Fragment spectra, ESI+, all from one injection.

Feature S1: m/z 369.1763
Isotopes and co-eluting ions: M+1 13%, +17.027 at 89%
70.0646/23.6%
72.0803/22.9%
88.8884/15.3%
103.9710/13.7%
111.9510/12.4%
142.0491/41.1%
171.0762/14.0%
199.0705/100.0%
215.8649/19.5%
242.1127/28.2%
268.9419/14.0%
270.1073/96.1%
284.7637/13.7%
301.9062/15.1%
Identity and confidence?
No confident formula. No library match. It comes off at 5.9 min. Collision energy 35.

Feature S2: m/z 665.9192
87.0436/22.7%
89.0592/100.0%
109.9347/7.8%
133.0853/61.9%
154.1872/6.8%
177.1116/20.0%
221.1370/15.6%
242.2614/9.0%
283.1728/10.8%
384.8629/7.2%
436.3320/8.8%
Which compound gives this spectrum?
No confident formula. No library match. The spectrum may be mixed. It comes off at 5.9 min. Collision energy 35.

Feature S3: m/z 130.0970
57.0696/12.9% <C4H9+>
60.0553/6.3%
70.0648/100.0% <C4H8N+>
71.0488/10.0% <C4H7O+>
74.0960/5.6% <C4H12N+>
86.0961/2.0%
88.1116/63.5%
112.0864/4.6% <C5H10N3+>
130.0970/6.7% <precursor>
Best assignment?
C5H12N3O+; most likely C5H11N3O as [M+H]+. No structure assigned. (p = 0.74) The spectrum may be mixed. It comes off at 5.9 min. Collision energy 35.
Candidates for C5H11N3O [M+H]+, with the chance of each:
- 4-guanidinobutanal, N=C(N)NCCCC=O, p=18%
- 2-hydroxypyrrolidine-1-carboximidamide, N=C(N)N1CCCC1O, p=13%
- not listed, p=69%

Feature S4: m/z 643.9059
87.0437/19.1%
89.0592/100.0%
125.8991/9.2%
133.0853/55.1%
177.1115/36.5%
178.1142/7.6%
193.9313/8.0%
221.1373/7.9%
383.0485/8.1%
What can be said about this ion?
No confident formula. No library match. The spectrum may be mixed. It comes off at 5.9 min. Collision energy 35.

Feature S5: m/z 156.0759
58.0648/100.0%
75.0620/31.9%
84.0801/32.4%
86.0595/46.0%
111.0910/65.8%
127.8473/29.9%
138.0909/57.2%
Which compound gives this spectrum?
The ion is C6H10N3O2+. The spectrum may be mixed. It comes off at 5.9 min. Collision energy 35.

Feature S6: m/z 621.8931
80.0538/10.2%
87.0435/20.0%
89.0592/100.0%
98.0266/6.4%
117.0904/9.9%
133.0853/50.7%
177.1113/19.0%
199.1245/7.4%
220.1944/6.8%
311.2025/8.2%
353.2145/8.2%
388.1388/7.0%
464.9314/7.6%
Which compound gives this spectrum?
No confident formula. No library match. The spectrum may be mixed. It comes off at 5.9 min. Collision energy 35.

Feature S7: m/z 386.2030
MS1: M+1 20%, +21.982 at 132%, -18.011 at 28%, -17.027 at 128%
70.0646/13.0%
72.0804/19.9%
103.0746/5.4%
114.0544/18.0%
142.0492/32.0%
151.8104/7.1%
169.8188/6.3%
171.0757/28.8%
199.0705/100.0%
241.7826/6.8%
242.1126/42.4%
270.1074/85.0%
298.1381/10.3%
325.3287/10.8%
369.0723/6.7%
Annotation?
No confident formula. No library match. It comes off at 5.9 min. Collision energy 35.

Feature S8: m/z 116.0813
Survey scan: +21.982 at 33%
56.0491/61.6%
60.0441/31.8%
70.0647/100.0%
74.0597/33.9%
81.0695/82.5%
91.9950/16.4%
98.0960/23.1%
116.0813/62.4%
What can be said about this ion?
C4H10N3O+; most likely C4H9N3O as [M+H]+. No structure assigned. It comes off at 5.9 min. Collision energy 35.

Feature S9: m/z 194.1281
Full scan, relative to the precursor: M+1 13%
52.9735/2.7%
58.0648/8.4% <C3H8N+>
70.0648/13.0% <C4H8N+>
79.0536/2.6% <C6H7+>
86.9756/2.6%
97.0755/15.1% <C5H9N2+>
98.0833/5.1%
107.0486/14.6% <C7H7O+>
112.0686/2.5%
135.0435/28.8%
147.0381/2.8%
166.1332/7.7% <C9H16N3+>
194.1280/100.0% <precursor>
Best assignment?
The ion is C10H16N3O+. (p = 0.95). It comes off at 5.9 min. Collision energy 35.

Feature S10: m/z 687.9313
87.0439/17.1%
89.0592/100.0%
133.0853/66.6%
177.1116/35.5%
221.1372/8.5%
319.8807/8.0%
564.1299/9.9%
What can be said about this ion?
No confident formula. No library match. The spectrum may be mixed. It comes off at 5.9 min. Collision energy 35.

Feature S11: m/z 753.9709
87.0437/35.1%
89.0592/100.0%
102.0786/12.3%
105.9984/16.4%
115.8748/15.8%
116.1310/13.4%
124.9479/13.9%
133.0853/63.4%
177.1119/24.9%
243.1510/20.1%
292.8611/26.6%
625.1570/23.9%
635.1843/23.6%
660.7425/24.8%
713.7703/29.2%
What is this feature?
No confident formula. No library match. The spectrum may be mixed. It comes off at 5.9 min. Collision energy 35.

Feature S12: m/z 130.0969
57.0696/5.0% <C4H9+>
60.0553/5.5%
70.0647/100.0% <C4H8N+>
71.0487/10.2% <C4H7O+>
88.1116/17.1%
112.0864/4.4% <C5H10N3+>
130.0969/4.8% <precursor>
Identity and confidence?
C5H12N3O+; most likely C5H11N3O as [M+H]+. No structure assigned. (p = 0.88) The spectrum may be mixed. It comes off at 5.9 min. Collision energy 35.
Candidates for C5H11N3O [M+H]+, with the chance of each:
- 4-guanidinobutanal, N=C(N)NCCCC=O, p=30%
- 2-hydroxypyrrolidine-1-carboximidamide, N=C(N)N1CCCC1O, p=15%
- not listed, p=55%

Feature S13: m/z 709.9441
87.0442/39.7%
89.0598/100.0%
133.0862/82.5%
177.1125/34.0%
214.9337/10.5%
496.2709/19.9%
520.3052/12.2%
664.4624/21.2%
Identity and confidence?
No confident formula. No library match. The spectrum may be mixed. It comes off at 5.9 min. Collision energy 35.

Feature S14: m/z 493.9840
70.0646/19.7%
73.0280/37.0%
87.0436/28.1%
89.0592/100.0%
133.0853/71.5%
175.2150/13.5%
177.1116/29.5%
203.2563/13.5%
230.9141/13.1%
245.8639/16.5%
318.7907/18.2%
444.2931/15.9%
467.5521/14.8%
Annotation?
No confident formula. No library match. The spectrum may be mixed. It comes off at 6.0 min. Collision energy 35.

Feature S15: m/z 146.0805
62.9287/36.1%
68.0491/45.7% <C4H6N+>
86.0596/100.0% <C4H8NO+>
87.0629/65.9%
122.9691/15.3%
Annotation?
C6H12NO3+; most likely C6H11NO3 as [M+H]+. No structure assigned. (p = 0.75) The spectrum may be mixed. It comes off at 6.0 min. Collision energy 35.
Candidates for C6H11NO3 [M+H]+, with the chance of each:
- 4-acetamidobutanoate, CC(=O)NCCCC(=O)O, p=16%
- COC(=O)C1CC(O)CN1, p=5%
- not listed, p=79%

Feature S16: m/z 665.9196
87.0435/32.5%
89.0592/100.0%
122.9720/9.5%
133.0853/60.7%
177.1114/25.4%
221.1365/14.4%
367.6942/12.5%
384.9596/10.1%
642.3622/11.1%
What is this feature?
No confident formula. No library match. The spectrum may be mixed. It comes off at 6.0 min. Collision energy 35.

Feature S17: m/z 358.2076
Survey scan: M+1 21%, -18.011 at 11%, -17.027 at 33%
64.9522/10.7%
70.0647/97.3% <C4H8N+>
72.0830/10.0%
98.0594/12.1% <C5H8NO+>
115.0861/100.0% <C5H11N2O+>
127.0860/15.6% <C6H11N2O+>
132.0287/12.0% <C4H6NO4+>
268.1280/19.6% <C12H18N3O4+>
271.9197/12.7%
296.1227/13.5%
296.7061/10.0%
313.1502/25.6%
Which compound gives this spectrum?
Best ion formula, uncertain: C15H28N5O5+. A better scan would help confirm this. (p = 0.83). It comes off at 6.0 min. Collision energy 35.

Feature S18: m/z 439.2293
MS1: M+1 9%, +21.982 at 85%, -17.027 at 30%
70.0648/100.0% <C4H8N+>
79.8722/20.8%
89.0592/22.9% <C4H9O2+>
90.0626/17.8%
98.0594/45.9% <C5H8NO+>
107.0274/17.4%
126.0543/37.4% <C6H8NO2+>
127.0856/25.4% <C6H11N2O+>
155.0805/32.0% <C7H11N2O2+>
169.0964/92.1% <C8H13N2O2+>
186.1231/75.1% <C8H16N3O2+>
197.0914/83.9% <C9H13N2O3+>
254.1128/96.1% <C11H16N3O4+>
337.9924/19.1%
351.1657/68.8%
409.4094/20.4%
427.1715/22.4%
Annotation?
C19H31N6O6+; most likely C19H30N6O6 as [M+H]+. No structure assigned. (p = 0.89). It comes off at 6.0 min. Collision energy 35.
Candidates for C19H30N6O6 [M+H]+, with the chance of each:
- CC(NC(=O)C1CCCN1C(=O)CNC(=O)C(C)NC(=O)C1CCCN1C=O)C(N)=O (in silico), p=22%
- not listed, p=78%

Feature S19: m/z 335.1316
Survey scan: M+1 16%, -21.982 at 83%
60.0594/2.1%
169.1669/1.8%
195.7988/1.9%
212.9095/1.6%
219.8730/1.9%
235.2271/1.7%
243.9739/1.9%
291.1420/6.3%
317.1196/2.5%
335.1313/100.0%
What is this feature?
The ion is C13H20N4NaO5+. This ion alone may not settle the call. It comes off at 6.0 min. Collision energy 35.

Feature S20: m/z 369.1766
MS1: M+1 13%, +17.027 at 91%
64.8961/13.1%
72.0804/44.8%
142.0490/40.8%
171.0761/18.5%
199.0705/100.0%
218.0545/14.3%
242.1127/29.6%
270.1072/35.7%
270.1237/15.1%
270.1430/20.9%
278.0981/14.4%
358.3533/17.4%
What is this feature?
No confident formula. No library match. It comes off at 6.0 min. Collision energy 35.

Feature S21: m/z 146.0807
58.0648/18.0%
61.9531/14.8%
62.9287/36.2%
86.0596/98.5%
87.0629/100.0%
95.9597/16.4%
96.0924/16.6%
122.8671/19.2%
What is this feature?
C6H12NO3+; most likely C6H11NO3 as [M+H]+. No structure assigned. Some main peaks are unassigned, so the spectrum may be mixed. The spectrum may be mixed. It comes off at 6.0 min. Collision energy 35.

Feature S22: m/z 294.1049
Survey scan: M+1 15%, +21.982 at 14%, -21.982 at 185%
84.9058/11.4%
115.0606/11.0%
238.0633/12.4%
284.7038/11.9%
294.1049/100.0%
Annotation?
Best ion formula, uncertain: C11H17N3NaO5+. A better scan would help confirm this. It comes off at 6.0 min. Collision energy 35.

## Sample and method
Organism or sample type: Homo sapiens
Instrument: Obitrap ID-X Tribrid
Run details: clinical group: deceased body donor; decomposition stage: Skeletonised; method: HILIC, positive ESI, metabolomics; time: 834 days post-mortem; material: tibial bone
Dataset: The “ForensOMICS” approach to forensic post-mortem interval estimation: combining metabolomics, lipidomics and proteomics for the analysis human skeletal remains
